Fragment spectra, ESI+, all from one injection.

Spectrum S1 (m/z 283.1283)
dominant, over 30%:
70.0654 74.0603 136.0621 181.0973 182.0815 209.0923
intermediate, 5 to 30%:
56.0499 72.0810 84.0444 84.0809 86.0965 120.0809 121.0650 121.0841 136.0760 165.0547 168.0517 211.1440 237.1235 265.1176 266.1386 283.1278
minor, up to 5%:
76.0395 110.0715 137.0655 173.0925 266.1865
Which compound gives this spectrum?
Ion formula C13H19N2O5+; adduct and structure open. RT 0.5 min.
Peaks: 283.1278 = C13H19N2O5+ precursor; 265.1176 = C13H17N2O4+ loss of H2O; 237.1235 = C12H17N2O3+ loss of CH2O2; 211.1440 = C11H19N2O2+ loss of C2O3; 209.0923 = C10H13N2O3+ loss of C3H6O2; 182.0815 = C9H12NO3+; 181.0973 = C9H13N2O2+; 173.0925 = C7H13N2O3+; 165.0547 = C9H9O3+; 136.0760 = C8H10NO+; 121.0650 = C8H9O+; 120.0809 = C8H10N+; 86.0965 = C5H12N+; 84.0809 = C5H10N+; 84.0444 = C4H6NO+; 76.0395 = C2H6NO2+; 74.0603 = C3H8NO+; 72.0810 = C4H10N+; 70.0654 = C4H8N+; 56.0499 = C3H6N+

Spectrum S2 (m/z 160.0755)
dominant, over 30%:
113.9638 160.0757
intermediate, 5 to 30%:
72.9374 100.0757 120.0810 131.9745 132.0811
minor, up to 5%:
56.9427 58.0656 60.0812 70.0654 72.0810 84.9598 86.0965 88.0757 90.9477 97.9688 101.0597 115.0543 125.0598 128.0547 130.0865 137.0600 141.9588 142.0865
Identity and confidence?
Ion formula C10H10NO+; adduct and structure open. A better scan would help confirm this. RT 0.5 min.

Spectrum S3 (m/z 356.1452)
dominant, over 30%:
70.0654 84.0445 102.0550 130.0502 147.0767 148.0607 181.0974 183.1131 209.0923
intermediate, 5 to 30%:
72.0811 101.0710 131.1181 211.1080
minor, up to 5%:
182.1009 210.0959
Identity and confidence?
Ion C15H22N3O7+, likely [M+H]+ of C15H21N3O7; structure open. Likely class: Polypeptides. RT 0.6 min.
Peaks: 211.1080 = C10H15N2O3+; 209.0923 = C10H13N2O3+; 183.1131 = C9H15N2O2+; 181.0974 = C9H13N2O2+; 148.0607 = C5H10NO4+; 147.0767 = C5H11N2O3+; 131.1181 = C6H15N2O+; 130.0502 = C5H8NO3+; 102.0550 = C4H8NO2+; 101.0710 = C4H9N2O+; 84.0445 = C4H6NO+; 72.0811 = C4H10N+; 70.0654 = C4H8N+
Ranked candidates: O=C(O)CCC(NC(=O)C1CCCN1C(=O)C1CCC(=O)N1)C(=O)O as [M+H]+ (in silico): 18%; Glu-Pro-Glu, NC(CCC(=O)O)C(=O)N1CCCC1C(=O)NC(CCC(=O)O)C(=O)O as [M+H-H2O]+: 4%; something else: 78%

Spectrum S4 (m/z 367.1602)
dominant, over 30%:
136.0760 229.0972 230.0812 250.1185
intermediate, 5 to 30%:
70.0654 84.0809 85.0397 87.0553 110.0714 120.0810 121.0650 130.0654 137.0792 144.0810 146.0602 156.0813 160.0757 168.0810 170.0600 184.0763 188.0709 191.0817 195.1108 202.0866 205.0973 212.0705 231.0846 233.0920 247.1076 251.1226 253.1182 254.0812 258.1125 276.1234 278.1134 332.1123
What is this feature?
Ion C16H23N4O6+, likely [M+H]+ of C16H22N4O6; structure open. A better scan would help confirm this. RT 0.5 min.
Peaks: 278.1134 = C13H16N3O4+ loss of C3H7NO2; 276.1234 = C15H18NO4+ loss of CH5N3O2; 258.1125 = C15H16NO3+; 254.0812 = C15H12NO3+; 253.1182 = C12H17N2O4+; 250.1185 = C12H16N3O3+; 247.1076 = C13H15N2O3+; 233.0920 = C12H13N2O3+; 230.0812 = C13H12NO3+; 229.0972 = C13H13N2O2+; 212.0705 = C13H10NO2+; 205.0973 = C11H13N2O2+; 202.0866 = C12H12NO2+; 191.0817 = C10H11N2O2+; 188.0709 = C11H10NO2+; 184.0763 = C12H10NO+; 170.0600 = C11H8NO+; 168.0810 = C12H10N+; 160.0757 = C10H10NO+; 156.0813 = C11H10N+; 146.0602 = C9H8NO+; 144.0810 = C10H10N+; 136.0760 = C8H10NO+; 130.0654 = C9H8N+; 121.0650 = C8H9O+; 120.0810 = C8H10N+; 110.0714 = C5H8N3+; 87.0553 = C3H7N2O+; 85.0397 = C3H5N2O+; 84.0809 = C5H10N+; 70.0654 = C4H8N+
Ranked candidates for C16H22N4O6 [M+H]+: Ser-Phe-Asn, NC(=O)CC(NC(=O)C(Cc1ccccc1)NC(=O)C(N)CO)C(=O)O: 39%; something else: 61%

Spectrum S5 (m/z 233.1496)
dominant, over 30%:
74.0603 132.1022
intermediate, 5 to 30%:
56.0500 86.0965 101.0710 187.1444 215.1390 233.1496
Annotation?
Ion C10H21N2O4+, likely [M+H]+ of C10H20N2O4; structure open. RT 0.6 min.
Peaks: 233.1496 = C10H21N2O4+ precursor; 215.1390 = C10H19N2O3+ loss of H2O; 187.1444 = C9H19N2O2+ loss of CH2O2; 132.1022 = C6H14NO2+; 101.0710 = C4H9N2O+; 86.0965 = C5H12N+; 74.0603 = C3H8NO+; 56.0500 = C3H6N+
Ranked candidates for C10H20N2O4 [M+H]+: Threonylleucine, CC(C)CC(NC(=O)C(N)C(C)O)C(=O)O: 30%; Thr-Ile, CCC(C)C(NC(=O)C(N)C(C)O)C(=O)O: 10%; something else: 60%

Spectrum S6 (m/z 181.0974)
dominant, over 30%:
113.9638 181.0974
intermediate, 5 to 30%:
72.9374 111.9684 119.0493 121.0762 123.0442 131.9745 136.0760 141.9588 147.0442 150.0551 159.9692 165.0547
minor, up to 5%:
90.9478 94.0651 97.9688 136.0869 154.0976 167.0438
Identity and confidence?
Best ion formula, uncertain: C9H13N2O2+. RT 0.5 min.

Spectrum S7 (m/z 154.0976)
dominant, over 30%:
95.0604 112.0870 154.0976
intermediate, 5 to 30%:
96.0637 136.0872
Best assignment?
[M+H]+ of C7H11N3O, probably N-Acetylhistamine, CC(=O)NCCc1c[nH]cn1. RT 0.5 min.
Peaks: 154.0976 = C7H12N3O+ precursor; 136.0872 = C7H10N3+ loss of H2O; 112.0870 = C5H10N3+ loss of C2H2O; 95.0604 = C5H7N2+ (piece *CCc1c[nH]cn1)
Ranked candidates for C7H11N3O [M+H]+: N-Acetylhistamine, CC(=O)NCCc1c[nH]cn1: 88%; something else: 12%

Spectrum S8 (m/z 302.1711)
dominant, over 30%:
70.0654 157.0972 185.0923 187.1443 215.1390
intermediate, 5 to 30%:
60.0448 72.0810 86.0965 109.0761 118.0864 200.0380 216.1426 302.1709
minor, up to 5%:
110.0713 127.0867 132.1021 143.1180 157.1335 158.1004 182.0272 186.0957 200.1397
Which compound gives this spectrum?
Likely Ser-Pro-Val, CC(C)C(NC(=O)C1CCCN1C(=O)C(N)CO)C(=O)O or a close isomer (C13H23N3O5, [M+H]+). RT 0.5 min.
Peaks: 302.1709 = C13H24N3O5+ precursor; 215.1390 = C10H19N2O3+ loss of C3H5NO2; 200.1397 = C9H18N3O2+; 187.1443 = C9H19N2O2+; 185.0923 = C8H13N2O3+; 157.1335 = C8H17N2O+; 157.0972 = C7H13N2O2+; 143.1180 = C7H15N2O+; 132.1021 = C6H14NO2+; 127.0867 = C6H11N2O+; 118.0864 = C5H12NO2+; 110.0713 = C5H8N3+; 109.0761 = C6H9N2+; 86.0965 = C5H12N+; 72.0810 = C4H10N+; 70.0654 = C4H8N+; 60.0448 = C2H6NO+
Ranked candidates for C13H23N3O5 [M+H]+: Ser-Pro-Val, CC(C)C(NC(=O)C1CCCN1C(=O)C(N)CO)C(=O)O: 70%; something else: 30%

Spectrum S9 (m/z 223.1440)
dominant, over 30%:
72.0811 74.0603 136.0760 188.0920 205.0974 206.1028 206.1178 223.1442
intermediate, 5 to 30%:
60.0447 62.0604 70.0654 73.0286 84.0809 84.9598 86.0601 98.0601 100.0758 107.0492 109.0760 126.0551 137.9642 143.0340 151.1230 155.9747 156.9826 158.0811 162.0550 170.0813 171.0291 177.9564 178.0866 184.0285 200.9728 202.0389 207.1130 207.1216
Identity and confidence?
Best ion formula, uncertain: C12H19N2O2+. RT 0.5 min.

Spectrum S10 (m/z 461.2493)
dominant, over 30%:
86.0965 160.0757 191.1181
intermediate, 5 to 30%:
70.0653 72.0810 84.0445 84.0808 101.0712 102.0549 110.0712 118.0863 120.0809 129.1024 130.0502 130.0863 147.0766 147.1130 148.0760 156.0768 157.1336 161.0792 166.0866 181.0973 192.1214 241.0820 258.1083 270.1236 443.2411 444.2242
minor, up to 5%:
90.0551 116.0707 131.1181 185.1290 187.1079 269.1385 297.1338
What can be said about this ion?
Best ion formula, uncertain: C21H37N2O9+. RT 0.5 min.
Peaks: 444.2242 = C21H34NO9+ loss of NH3; 297.1338 = C15H21O6+; 269.1385 = C14H21O5+; 241.0820 = C10H13N2O5+; 191.1181 = C11H15N2O+; 187.1079 = C8H15N2O3+; 185.1290 = C9H17N2O2+; 181.0973 = C9H13N2O2+; 166.0866 = C9H12NO2+; 160.0757 = C10H10NO+; 157.1336 = C8H17N2O+; 148.0760 = C9H10NO+; 147.1130 = C6H15N2O2+; 147.0766 = C5H11N2O3+; 131.1181 = C6H15N2O+; 130.0863 = C6H12NO2+; 130.0502 = C5H8NO3+; 129.1024 = C6H13N2O+; 120.0809 = C8H10N+; 118.0863 = C5H12NO2+; 116.0707 = C5H10NO2+; 102.0549 = C4H8NO2+; 101.0712 = C4H9N2O+; 90.0551 = C3H8NO2+; 86.0965 = C5H12N+; 84.0808 = C5H10N+; 84.0445 = C4H6NO+; 72.0810 = C4H10N+; 70.0653 = C4H8N+

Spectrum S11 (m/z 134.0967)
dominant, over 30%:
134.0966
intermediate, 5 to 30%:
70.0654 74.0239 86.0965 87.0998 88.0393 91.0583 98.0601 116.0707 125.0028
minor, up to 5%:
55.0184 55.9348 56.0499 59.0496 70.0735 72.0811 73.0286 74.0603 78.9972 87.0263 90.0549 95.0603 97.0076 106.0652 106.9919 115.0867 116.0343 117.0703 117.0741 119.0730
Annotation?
Ion formula C9H12N+; adduct and structure open. May be an in-source fragment. RT 0.5 min.

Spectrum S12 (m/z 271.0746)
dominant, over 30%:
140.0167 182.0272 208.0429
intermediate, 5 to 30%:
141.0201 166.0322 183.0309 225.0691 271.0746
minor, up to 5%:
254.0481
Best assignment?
[M+H]+ of C11H14N2O4S, probably 3-(Cystein-S-yl)paracetamol, CC(=O)Nc1ccc(O)c(SCC(N)C(=O)O)c1. RT 0.5 min.
Peaks: 271.0746 = C11H15N2O4S+ precursor; 254.0481 = C11H12NO4S+ loss of NH3; 225.0691 = C10H13N2O2S+ loss of CH2O2; 208.0429 = C10H10NO2S+ loss of CH5NO2; 182.0272 = C8H8NO2S+ (piece *Sc1cc(NC(C)=O)ccc1O); 166.0322 = C8H8NOS+; 140.0167 = C6H6NOS+
Ranked candidates for C11H14N2O4S [M+H]+: 3-(Cystein-S-yl)paracetamol, CC(=O)Nc1ccc(O)c(SCC(N)C(=O)O)c1: 76%; something else: 24%

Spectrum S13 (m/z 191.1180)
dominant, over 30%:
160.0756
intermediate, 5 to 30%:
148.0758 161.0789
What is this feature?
[M+H]+ of C11H14N2O, probably N-Methylserotonin, CNCCc1c[nH]c2ccc(O)cc12. RT 0.5 min.
Peaks: 160.0756 = C10H10NO+ loss of CH5N; 148.0758 = C9H10NO+ loss of C2H5N
Ranked candidates for C11H14N2O [M+H]+: N-Methylserotonin, CNCCc1c[nH]c2ccc(O)cc12: 78%; something else: 22%

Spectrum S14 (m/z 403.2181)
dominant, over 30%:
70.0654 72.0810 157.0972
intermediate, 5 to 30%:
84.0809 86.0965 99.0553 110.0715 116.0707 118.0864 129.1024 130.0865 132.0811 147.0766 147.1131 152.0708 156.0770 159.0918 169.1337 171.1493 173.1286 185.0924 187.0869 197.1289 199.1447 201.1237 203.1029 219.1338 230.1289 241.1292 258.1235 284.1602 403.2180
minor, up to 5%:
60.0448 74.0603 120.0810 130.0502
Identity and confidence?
Ion C17H31N4O7+, likely [M+H]+ of C17H30N4O7; structure open. RT 0.5 min.
Peaks: 403.2180 = C17H31N4O7+ precursor; 284.1602 = C13H22N3O4+; 258.1235 = C14H16N3O2+; 219.1338 = C9H19N2O4+; 203.1029 = C8H15N2O4+; 201.1237 = C9H17N2O3+; 199.1447 = C10H19N2O2+; 197.1289 = C10H17N2O2+; 187.0869 = C11H11N2O+; 185.0924 = C8H13N2O3+; 173.1286 = C8H17N2O2+; 171.1493 = C9H19N2O+; 169.1337 = C9H17N2O+; 159.0918 = C10H11N2+; 157.0972 = C7H13N2O2+; 156.0770 = C6H10N3O2+; 152.0708 = C8H10NO2+; 147.1131 = C6H15N2O2+; 147.0766 = C5H11N2O3+; 132.0811 = C9H10N+; 130.0865 = C6H12NO2+; 130.0502 = C5H8NO3+; 129.1024 = C6H13N2O+; 120.0810 = C8H10N+; 118.0864 = C5H12NO2+; 116.0707 = C5H10NO2+; 110.0715 = C5H8N3+; 99.0553 = C4H7N2O+; 86.0965 = C5H12N+; 84.0809 = C5H10N+; 74.0603 = C3H8NO+; 72.0810 = C4H10N+; 70.0654 = C4H8N+; 60.0448 = C2H6NO+
Ranked candidates for C17H30N4O7 [M+H]+: CC(C)C(NC(=O)C1CCCN1C(=O)C(N)CO)C(=O)NC(C(=O)O)C(C)O (in silico): 13%; something else: 87%

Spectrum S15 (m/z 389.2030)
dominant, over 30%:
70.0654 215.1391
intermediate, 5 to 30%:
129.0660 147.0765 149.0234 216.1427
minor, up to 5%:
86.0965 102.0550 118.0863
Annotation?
Ion C16H29N4O7+, likely [M+H]+ of C16H28N4O7; structure open. RT 0.6 min.
Peaks: 215.1391 = C10H19N2O3+; 149.0234 = C8H5O3+; 147.0765 = C5H11N2O3+; 129.0660 = C5H9N2O2+; 118.0863 = C5H12NO2+; 102.0550 = C4H8NO2+; 86.0965 = C5H12N+; 70.0654 = C4H8N+
Ranked candidates for C16H28N4O7 [M+H]+: CC(C)C(NC(=O)C1CCCN1C(=O)C(CO)NC(=O)C(N)CO)C(=O)O (in silico): 17%; CC(C)C(NC(=O)C1CCCN1)C(=O)NC(CO)C(=O)NC(CO)C(=O)O (in silico): 3%; something else: 80%

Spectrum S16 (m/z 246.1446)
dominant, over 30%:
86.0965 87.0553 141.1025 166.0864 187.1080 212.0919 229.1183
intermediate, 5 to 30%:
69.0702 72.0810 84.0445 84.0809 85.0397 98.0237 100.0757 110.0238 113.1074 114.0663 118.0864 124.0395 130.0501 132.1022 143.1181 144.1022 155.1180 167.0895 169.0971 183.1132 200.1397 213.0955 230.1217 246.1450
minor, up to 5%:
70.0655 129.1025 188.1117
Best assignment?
Ion C10H20N3O4+, likely [M+H]+ of C10H19N3O4; structure open. Likely class: Carboxylic acids and derivatives. RT 0.5 min.
Peaks: 246.1450 = C10H20N3O4+ precursor; 229.1183 = C10H17N2O4+ loss of NH3; 200.1397 = C9H18N3O2+ loss of CH2O2; 187.1080 = C8H15N2O3+ loss of C2H5NO; 183.1132 = C9H15N2O2+ loss of CH5NO2; 169.0971 = C8H13N2O2+ loss of C2H7NO2; 166.0864 = C9H12NO2+ loss of CH8N2O2; 155.1180 = C8H15N2O+ loss of C2H5NO3; 144.1022 = C7H14NO2+; 143.1181 = C7H15N2O+; 141.1025 = C7H13N2O+; 132.1022 = C6H14NO2+; 130.0501 = C5H8NO3+; 129.1025 = C6H13N2O+; 124.0395 = C6H6NO2+; 118.0864 = C5H12NO2+; 114.0663 = C4H8N3O+; 113.1074 = C6H13N2+; 110.0238 = C5H4NO2+; 100.0757 = C5H10NO+; 98.0237 = C4H4NO2+; 87.0553 = C3H7N2O+; 86.0965 = C5H12N+; 85.0397 = C3H5N2O+; 84.0809 = C5H10N+; 84.0445 = C4H6NO+; 72.0810 = C4H10N+; 70.0655 = C4H8N+; 69.0702 = C5H9+
Ranked candidates for C10H19N3O4 [M+H]+: Asparaginyl-Isoleucine, CCC(C)C(NC(=O)C(N)CC(N)=O)C(=O)O: 11%; Asn-Leu, CC(C)CC(NC(=O)C(N)CC(N)=O)C(=O)O: 5%; something else: 84%

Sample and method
Source: Homo sapiens
Mass spectrometer: Q Exactive
Preparation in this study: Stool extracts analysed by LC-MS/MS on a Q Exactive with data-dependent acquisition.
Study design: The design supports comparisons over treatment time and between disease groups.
This injection: material: feces; clinical group: inflammatory bowel disease; time: week 0
Title: Untargeted Metabolomics Samples UCSD
Accession: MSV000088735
